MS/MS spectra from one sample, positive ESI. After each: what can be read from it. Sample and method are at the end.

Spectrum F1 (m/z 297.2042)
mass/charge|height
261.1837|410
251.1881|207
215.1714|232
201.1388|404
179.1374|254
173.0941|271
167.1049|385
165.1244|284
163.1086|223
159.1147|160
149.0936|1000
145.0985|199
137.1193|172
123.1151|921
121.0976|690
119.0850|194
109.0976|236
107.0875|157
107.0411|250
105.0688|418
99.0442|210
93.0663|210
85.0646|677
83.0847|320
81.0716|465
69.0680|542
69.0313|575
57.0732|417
Ion formula probably C17H29O4+. Much of the strong signal is not assigned to this ion. Elutes at 25.4 min.

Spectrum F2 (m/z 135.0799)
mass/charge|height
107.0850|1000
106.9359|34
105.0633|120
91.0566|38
Likely formula C9H10O ([M+H]+, ion C9H11O+). Class: Benzene and substituted derivatives. Elutes at 25.6 min.
Peak formulas, by exact mass: 107.0850 = C8H11+
Ranked candidates for C9H10O [M+H]+: 15% 3,4-Dimethylbenzaldehyde, Cc1ccc(C=O)cc1C; 7% 2,4-Dimethylbenzaldehyde, Cc1ccc(C=O)c(C)c1; 4% 3,5-Dimethylbenzaldehyde, Cc1cc(C)cc(C=O)c1; 74% not listed

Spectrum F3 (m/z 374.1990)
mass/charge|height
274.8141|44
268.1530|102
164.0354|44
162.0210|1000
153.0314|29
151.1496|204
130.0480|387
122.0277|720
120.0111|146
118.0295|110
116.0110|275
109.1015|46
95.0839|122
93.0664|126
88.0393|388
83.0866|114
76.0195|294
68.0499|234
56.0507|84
Fragments with one fitting formula: 151.1496 C11H19+, 88.0393 C3H6NO2+, 83.0866 C6H11+, 68.0499 C4H6N+, 56.0507 C3H6N+. Candidate ion formulas, none certain: C18H32NO5S+ 0.43. Elutes at 25.6 min.

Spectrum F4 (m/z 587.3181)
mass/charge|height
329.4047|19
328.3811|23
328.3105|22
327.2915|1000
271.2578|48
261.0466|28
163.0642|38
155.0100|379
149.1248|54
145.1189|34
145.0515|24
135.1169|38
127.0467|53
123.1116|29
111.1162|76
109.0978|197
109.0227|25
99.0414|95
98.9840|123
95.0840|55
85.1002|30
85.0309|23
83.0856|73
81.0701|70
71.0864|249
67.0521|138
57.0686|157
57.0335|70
Likely the lipid LPI 17:0 (C26H51O12P, [M+H]+). Elutes at 25.7 min.
Peak formulas, by exact mass: 327.2915 = C20H39O3+; 155.0100 = C3H8O5P+; 111.1162 = C8H15+; 98.9840 = H4O4P+; 95.0840 = C7H11+; 83.0856 = C6H11+; 81.0701 = C6H9+; 71.0864 = C5H11+; 57.0686 = C4H9+; 57.0335 = C3H5O+

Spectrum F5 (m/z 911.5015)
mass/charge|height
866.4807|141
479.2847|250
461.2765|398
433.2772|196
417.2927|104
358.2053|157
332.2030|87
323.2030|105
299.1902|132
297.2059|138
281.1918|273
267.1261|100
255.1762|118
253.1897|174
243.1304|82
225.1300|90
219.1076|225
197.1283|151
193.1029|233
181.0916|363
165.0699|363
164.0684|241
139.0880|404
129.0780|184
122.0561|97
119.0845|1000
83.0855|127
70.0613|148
Neutral losses: CH3NO to 866.4807. Fragments with one fitting formula: 139.0880 C7H11N2O+, 83.0855 C6H11+. Elutes at 25.8 min.

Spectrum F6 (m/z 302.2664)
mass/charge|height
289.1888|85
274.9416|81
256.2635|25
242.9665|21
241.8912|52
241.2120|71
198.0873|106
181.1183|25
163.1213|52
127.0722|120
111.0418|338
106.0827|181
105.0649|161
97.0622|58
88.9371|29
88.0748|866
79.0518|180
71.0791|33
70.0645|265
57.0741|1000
Ion formula probably C17H36NO3+. This scan alone may not settle the call. Much of the strong signal is not assigned to this ion. Elutes at 25.9 min.

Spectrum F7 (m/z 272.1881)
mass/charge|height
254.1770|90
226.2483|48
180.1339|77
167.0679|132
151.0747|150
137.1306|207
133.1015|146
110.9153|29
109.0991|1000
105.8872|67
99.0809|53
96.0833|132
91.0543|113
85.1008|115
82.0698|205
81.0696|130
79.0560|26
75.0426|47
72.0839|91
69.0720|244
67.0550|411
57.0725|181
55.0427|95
Candidate ion formulas, none certain: C14H26NO4+ 0.62. If right, neutral C14H25NO4, [M+H]+. Under C14H26NO4+: assigned ions: 254.1770 C14H24NO3+, 137.1306 C10H17+, 133.1015 C10H13+, 109.0991 C8H13+, 99.0809 C6H11O+, 91.0543 C7H7+, 85.1008 C6H13+, 81.0696 C6H9+, 75.0426 C3H7O2+, 67.0550 C5H7+. Elutes at 26.1 min.

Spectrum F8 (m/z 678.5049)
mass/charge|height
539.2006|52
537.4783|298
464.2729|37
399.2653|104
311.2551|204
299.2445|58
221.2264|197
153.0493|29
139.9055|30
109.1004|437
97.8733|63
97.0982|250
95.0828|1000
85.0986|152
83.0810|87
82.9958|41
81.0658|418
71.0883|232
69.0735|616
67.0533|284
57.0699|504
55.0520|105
Ion formula C36H73NO8P+; adduct and structure open. This scan alone may not settle the call. Much of the strong signal is not assigned to this ion. Elutes at 26.1 min.

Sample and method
Organism or sample type: Streptomyces sp.
Acquired on: 6530A Q-TOF LC/MS
Latitude and longitude as deposited: 26.59 N, 102.03 W
Dataset: Mexican Actinobacterial Isolates
